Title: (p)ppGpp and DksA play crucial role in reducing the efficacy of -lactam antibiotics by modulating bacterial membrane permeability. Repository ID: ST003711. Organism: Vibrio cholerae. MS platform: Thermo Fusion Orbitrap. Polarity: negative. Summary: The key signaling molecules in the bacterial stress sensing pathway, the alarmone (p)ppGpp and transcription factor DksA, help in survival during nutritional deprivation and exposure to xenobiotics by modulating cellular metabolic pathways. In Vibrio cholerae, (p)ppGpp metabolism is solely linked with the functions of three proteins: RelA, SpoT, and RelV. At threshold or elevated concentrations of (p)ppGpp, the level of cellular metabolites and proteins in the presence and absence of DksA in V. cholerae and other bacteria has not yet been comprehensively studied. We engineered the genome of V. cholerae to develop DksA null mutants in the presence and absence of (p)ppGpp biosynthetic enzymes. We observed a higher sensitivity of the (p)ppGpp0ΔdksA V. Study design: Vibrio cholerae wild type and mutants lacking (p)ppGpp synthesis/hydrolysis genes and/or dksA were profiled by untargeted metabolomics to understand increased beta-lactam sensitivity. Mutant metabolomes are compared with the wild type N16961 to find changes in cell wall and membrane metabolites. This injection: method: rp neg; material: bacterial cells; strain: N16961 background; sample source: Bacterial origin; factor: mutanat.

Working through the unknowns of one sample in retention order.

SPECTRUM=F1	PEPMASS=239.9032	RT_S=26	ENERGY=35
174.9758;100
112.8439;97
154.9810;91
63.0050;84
Likely inorganic or metal-containing ion.

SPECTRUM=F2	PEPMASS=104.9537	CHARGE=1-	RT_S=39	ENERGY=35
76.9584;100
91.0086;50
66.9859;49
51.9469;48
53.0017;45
Likely inorganic or metal-containing ion.

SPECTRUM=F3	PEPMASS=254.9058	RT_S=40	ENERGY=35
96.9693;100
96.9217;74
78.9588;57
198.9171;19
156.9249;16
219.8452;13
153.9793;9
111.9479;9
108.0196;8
Likely inorganic or metal-containing ion.
